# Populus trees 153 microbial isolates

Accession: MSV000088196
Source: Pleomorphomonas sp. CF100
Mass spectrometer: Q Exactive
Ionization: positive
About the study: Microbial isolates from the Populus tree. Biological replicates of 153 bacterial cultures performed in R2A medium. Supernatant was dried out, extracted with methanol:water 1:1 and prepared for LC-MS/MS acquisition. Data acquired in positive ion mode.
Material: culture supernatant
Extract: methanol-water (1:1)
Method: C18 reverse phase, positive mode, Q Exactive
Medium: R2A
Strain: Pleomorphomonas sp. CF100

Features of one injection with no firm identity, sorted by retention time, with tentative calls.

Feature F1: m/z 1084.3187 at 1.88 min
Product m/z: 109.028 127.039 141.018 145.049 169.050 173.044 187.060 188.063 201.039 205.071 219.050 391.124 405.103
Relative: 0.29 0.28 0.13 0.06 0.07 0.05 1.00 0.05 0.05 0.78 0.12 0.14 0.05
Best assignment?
Fragments with one fitting formula: 127.039 C6H7O3+, 109.028 C6H5O2+. Formula: undetermined. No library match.

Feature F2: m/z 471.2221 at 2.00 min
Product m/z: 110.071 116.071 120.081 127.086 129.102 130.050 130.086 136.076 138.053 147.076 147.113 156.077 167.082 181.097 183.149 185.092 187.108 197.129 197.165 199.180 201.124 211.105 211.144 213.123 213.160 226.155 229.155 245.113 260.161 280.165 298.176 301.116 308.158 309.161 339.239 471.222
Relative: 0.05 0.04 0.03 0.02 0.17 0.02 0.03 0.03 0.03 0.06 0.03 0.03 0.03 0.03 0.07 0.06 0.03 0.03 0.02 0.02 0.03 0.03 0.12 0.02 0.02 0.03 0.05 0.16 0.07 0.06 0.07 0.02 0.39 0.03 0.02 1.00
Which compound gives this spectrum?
Fragments with one fitting formula: 167.082 C8H11N2O2+, 156.077 C6H10N3O2+, 147.113 C6H15N2O2+, 147.076 C5H11N2O3+, 136.076 C8H10NO+, 130.086 C6H12NO2+, 116.071 C5H10NO2+, 110.071 C5H8N3+. Formula: undetermined. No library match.

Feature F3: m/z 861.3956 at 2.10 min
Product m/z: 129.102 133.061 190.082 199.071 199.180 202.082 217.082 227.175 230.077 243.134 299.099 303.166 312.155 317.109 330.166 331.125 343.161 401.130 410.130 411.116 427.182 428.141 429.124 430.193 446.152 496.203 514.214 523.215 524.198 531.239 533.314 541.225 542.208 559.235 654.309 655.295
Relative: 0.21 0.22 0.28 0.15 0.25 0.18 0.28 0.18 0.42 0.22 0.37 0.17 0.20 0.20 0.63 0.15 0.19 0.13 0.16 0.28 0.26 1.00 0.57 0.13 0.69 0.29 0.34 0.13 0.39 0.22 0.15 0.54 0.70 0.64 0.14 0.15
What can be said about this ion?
Formula: undetermined. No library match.

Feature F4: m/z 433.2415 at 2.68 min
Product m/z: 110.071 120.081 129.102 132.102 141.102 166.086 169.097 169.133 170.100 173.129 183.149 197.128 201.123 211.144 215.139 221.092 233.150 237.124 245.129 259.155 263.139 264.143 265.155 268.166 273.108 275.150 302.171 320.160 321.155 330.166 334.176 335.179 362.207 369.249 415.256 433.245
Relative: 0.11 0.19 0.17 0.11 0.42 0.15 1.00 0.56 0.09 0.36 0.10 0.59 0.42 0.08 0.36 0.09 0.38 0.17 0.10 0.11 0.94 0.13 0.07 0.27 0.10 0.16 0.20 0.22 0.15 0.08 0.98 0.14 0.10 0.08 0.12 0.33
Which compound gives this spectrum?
Fragments with one fitting formula: 173.129 C8H17N2O2+, 169.133 C9H17N2O+, 169.097 C8H13N2O2+, 141.102 C7H13N2O+, 132.102 C6H14NO2+, 110.071 C5H8N3+. Tentative formulas, best first: C17H33N6O7+ 0.08. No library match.

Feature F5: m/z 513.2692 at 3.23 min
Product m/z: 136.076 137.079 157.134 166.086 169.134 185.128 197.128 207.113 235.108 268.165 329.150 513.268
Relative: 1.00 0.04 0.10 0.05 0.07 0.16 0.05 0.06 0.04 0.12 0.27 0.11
annotation: [C8H10NO+] - [C8H17N2O+] [C9H12NO2+] [C9H17N2O+] [C9H17N2O2+] [C10H17N2O2+] [C11H15N2O2+] [C12H15N2O3+] [C13H22N3O3+] [C18H21N2O4+ loss of C7H17N2NaO2] [C25H38N4NaO6+ (precursor)]
Which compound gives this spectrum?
Ion formula probably C25H38N4NaO6+. This ion alone may not settle the call.

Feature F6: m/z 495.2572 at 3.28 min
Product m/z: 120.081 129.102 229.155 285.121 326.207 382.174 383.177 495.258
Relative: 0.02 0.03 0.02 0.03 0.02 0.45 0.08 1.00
annotation: - - [C11H21N2O3+] [C14H18N2NaO3+] [C16H28N3O4+ loss of C9H8NNaO] [C19H25N3NaO4+ loss of C6H11NO] - [C25H36N4NaO5+ (precursor)]
Annotation?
Ion C25H36N4NaO5+, likely [M+Na]+ of C25H36N4O5; structure open. This ion alone may not settle the call.

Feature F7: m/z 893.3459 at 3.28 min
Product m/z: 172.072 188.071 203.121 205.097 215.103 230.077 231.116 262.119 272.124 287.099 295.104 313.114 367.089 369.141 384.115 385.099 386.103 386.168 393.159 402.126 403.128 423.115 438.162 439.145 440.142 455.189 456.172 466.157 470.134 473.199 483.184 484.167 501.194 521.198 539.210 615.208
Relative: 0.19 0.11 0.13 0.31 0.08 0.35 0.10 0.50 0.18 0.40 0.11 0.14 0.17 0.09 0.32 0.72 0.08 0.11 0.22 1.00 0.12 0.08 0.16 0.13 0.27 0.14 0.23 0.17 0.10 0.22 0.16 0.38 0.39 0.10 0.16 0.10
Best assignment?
Fragments with one fitting formula: 172.072 C6H10N3O3+. Formula: undetermined. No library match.

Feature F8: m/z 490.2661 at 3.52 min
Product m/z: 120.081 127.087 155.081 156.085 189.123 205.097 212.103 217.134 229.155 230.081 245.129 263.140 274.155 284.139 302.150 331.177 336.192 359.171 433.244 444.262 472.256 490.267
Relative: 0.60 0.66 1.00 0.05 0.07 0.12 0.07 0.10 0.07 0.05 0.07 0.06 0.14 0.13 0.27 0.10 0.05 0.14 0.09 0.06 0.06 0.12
annotation: - [C6H11N2O+] [C7H11N2O2+] - [C8H17N2O3+] [C11H13N2O2+] [C9H14N3O3+] [C13H17N2O+] [C11H21N2O3+] [C13H12NO3+] [C14H17N2O2+] [C14H19N2O3+] [C15H20N3O2+] [C16H18N3O2+] [C16H20N3O3+ loss of C8H16N2O3] [C17H23N4O3+ loss of C7H13NO3] [C17H26N3O4+ loss of C7H10N2O2] [C18H23N4O4+ loss of C6H13NO2] [C22H33N4O5+ loss of C2H3NO] [C23H34N5O4+ loss of CH2O2] [C24H34N5O5+ loss of H2O] [C24H36N5O6+ (precursor)]
What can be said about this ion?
Tentatively CCC(C)C(NC(=O)C1CCCN1C(=O)CN)C(=O)NCC(=O)NC(Cc1ccccc1)C(=O)O or a related isomer (C24H35N5O6, [M+H]+).
